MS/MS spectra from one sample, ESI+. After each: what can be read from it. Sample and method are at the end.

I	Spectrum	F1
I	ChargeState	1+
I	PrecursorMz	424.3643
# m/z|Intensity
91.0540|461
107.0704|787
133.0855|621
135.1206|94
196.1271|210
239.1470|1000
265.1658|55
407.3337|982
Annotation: Likely Laureth-5, CCCCCCCCCCCCOCCOCCOCCOCCOCCO or a close isomer (C22H46O6, [M+NH4]+). Estimated probability 0.71. Retention time: 597 s.
Chance of each structure for C22H46O6 [M+NH4]+: Laureth-5, CCCCCCCCCCCCOCCOCCOCCOCCOCCO 0.71; other 0.29
Peak formulas, by exact mass: 91.0540 C7H7+; 107.0704 C4H11O3+; 239.1470 C10H23O6+ (loss of C12H27N); 407.3337 C22H47O6+ (loss of NH3)

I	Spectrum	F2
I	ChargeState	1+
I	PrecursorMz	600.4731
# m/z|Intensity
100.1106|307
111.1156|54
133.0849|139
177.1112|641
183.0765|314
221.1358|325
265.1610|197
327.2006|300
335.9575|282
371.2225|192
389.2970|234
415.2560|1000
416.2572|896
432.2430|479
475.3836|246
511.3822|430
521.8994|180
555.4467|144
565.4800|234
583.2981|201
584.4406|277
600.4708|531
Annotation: Tentatively Polidocanol, CCCCCCCCCCCCOCCOCCOCCOCCOCCOCCOCCOCCOCCO or a related isomer (C30H62O10, [M+NH4]+). Retention time: 671 s.

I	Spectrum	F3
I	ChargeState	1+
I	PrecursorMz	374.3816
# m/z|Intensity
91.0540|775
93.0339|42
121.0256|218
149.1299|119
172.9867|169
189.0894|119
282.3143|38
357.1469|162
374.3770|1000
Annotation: Best ion formula, uncertain: C26H48N+. Retention time: 625 s.

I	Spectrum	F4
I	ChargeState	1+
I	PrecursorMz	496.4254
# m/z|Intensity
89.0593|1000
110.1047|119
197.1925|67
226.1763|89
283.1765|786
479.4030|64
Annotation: Ion C26H58NO7+, likely [M+NH4]+ of C26H54O7; structure open. Estimated probability 0.86. Retention time: 572 s.
Chance of each structure for C26H54O7 [M+NH4]+: 3,6,9,12,15,18-Hexaoxadotriacontan-1-ol, CCCCCCCCCCCCCCOCCOCCOCCOCCOCCOCCO 0.30; CCCCCCCCCCCCC(C)OCCOCCOCCOCCOCCOCCO (in silico) 0.07; other 0.63
Peak formulas, by exact mass: 283.1765 C12H27O7+

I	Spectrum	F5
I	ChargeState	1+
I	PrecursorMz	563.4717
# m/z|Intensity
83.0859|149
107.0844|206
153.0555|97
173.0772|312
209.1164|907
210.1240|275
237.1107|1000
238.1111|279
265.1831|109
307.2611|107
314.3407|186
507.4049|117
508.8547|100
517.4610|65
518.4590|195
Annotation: Precursor loses C4H8 to 507.4049. Fragments with one fitting formula: 153.0555 C8H9O3+, 83.0859 C6H11+. Retention time: 587 s.

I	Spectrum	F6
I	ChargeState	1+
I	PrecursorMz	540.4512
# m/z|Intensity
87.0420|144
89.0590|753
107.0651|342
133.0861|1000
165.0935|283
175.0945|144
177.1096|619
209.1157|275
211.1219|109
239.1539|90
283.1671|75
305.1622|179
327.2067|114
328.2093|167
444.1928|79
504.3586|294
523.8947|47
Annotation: Ion C28H62NO8+, likely [M+NH4]+ of C28H58O8; structure open. Retention time: 694 s.

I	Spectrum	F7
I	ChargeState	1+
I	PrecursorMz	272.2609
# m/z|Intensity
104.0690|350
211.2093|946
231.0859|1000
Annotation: Composition C16H34NO2+; not identified further. Retention time: 594 s.

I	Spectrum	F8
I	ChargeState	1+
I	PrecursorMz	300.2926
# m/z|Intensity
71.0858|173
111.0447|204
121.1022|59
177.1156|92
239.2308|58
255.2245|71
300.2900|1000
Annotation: Composition C18H38NO2+; not identified further. Retention time: 584 s.

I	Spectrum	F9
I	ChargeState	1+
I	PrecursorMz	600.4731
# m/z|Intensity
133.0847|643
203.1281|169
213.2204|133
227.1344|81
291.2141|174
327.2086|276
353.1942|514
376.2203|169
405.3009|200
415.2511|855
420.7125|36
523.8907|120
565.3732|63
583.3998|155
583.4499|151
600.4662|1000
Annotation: Likely Polidocanol, CCCCCCCCCCCCOCCOCCOCCOCCOCCOCCOCCOCCOCCO or a close isomer (C30H62O10, [M+NH4]+). Estimated probability 0.87. Retention time: 697 s.
Chance of each structure for C30H62O10 [M+NH4]+: Polidocanol, CCCCCCCCCCCCOCCOCCOCCOCCOCCOCCOCCOCCOCCO 0.87; other 0.13
Peak formulas, by exact mass: 133.0847 C6H13O3+; 203.1281 C10H19O4+; 213.2204 C14H29O+; 415.2511 C18H39O10+ (loss of C12H27N); 600.4662 C30H66NO10+ precursor

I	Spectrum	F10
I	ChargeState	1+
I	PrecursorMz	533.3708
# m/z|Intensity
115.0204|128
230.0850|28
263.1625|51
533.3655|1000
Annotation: Composition C26H54NaO9+; not identified further. Another ion of the same compound would help confirm this. Retention time: 484 s.

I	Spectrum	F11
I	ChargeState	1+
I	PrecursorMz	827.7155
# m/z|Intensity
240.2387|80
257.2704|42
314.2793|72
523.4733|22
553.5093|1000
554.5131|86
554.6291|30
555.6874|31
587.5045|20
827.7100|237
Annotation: Composition C51H96NaO6+; not identified further. Another ion of the same compound would help confirm this. Much of the strong signal is not assigned to this ion. Retention time: 476 s.

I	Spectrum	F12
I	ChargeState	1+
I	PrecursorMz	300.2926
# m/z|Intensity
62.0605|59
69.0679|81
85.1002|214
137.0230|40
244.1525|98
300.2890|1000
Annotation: Tentatively the lipid NAE 16:0 (C18H37NO2, [M+H]+). Estimated probability 0.57. Retention time: 618 s.
Peak formulas, by exact mass: 62.0605 C2H8NO+; 85.1002 C6H13+; 300.2890 C18H38NO2+ precursor

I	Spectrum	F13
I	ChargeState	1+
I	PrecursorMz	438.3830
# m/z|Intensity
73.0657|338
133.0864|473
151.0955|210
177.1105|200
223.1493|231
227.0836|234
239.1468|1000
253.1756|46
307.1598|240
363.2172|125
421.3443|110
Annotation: Best ion formula, uncertain: C23H52NO6+. This scan alone may not settle the call. Retention time: 538 s.

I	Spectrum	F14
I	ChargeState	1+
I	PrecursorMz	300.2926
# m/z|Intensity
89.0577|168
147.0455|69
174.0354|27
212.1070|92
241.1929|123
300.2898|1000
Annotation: Best ion formula, uncertain: C18H38NO2+. Retention time: 651 s.

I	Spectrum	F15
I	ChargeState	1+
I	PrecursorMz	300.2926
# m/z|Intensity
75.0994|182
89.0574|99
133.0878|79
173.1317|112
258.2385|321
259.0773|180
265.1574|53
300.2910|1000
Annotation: Best ion formula, uncertain: C18H38NO2+. Retention time: 505 s.

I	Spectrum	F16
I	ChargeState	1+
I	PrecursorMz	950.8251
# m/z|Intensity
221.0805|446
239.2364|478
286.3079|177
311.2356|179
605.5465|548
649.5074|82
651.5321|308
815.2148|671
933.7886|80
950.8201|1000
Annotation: Composition C61H108NO6+; not identified further. Estimated probability 0.97. Retention time: 480 s.
Peak formulas, by exact mass: 221.0805 C12H13O4+; 239.2364 C16H31O+; 311.2356 C22H31O+; 605.5465 C39H73O4+; 649.5074 C42H67NO4+•; 651.5321 C43H71O4+; 933.7886 C61H105O6+ (loss of NH3); 950.8201 C61H108NO6+ precursor

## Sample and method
Instrument: 6560 Q-TOF LC/MS
Study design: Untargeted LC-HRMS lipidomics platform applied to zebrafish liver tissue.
Sample metadata: run type: pooled QC
Study: Lipidomics of zebrafish liver tissues
MassIVE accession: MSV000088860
